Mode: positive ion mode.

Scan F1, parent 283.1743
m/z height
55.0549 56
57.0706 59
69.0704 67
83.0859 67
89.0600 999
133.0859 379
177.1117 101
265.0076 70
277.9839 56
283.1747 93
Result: Tentatively Hexaethylene glycol, OCCOCCOCCOCCOCCOCCO (C12H26O7, [M+H]+). RT = 1.7 min.
Candidates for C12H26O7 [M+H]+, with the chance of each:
  Hexaethylene glycol, OCCOCCOCCOCCOCCOCCO 0.59
  none of these 0.41

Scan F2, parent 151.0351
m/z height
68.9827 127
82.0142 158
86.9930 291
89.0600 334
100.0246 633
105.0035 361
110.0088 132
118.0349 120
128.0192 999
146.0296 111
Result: Likely magnesium adduct ion: MgC5H7N2O2+. RT = 1.7 min

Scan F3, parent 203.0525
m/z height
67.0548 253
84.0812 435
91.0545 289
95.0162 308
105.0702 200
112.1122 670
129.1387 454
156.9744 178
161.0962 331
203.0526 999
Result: Low-mass fragments fit 105.0702 C8H9+, 91.0545 C7H7+. Often a marker: 91.0545 (benzyl or tropylium); isomers are possible. RT = 1.8 min

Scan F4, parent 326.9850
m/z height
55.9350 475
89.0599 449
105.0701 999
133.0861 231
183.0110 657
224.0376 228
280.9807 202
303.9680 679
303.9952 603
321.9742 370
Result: Likely iron adduct ion: FeC11H13NO5S+. RT = 1.8 min

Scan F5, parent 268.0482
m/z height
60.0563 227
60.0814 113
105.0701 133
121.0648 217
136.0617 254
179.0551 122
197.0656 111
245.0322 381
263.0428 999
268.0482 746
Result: Low-mass fragments fit 121.0648 C8H9O+, 105.0701 C8H9+, 60.0814 C3H10N+. RT = 1.8 min

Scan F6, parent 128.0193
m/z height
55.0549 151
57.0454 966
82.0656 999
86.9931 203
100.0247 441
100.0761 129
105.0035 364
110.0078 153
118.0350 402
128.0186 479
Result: Likely magnesium adduct ion: MgC3H6NO3+. RT = 1.8 min

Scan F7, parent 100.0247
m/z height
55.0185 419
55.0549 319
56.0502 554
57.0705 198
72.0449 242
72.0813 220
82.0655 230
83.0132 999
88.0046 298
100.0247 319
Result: Unassigned. RT = 1.8 min

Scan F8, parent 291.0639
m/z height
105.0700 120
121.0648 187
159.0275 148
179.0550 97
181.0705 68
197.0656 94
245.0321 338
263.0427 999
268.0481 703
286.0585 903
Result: Low-mass fragments fit 121.0648 C8H9O+, 105.0700 C8H9+. RT = 1.8 min

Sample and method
MS platform: q-exactive plus
Study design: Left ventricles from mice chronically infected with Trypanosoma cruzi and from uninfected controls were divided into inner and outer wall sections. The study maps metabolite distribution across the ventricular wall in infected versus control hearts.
Run type: pooled QC
Title: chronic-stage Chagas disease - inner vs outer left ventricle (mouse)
Tags: Chagas disease, chronic-stage, mouse model, chemical cartography, left ventricle, spatial mapping
MassIVE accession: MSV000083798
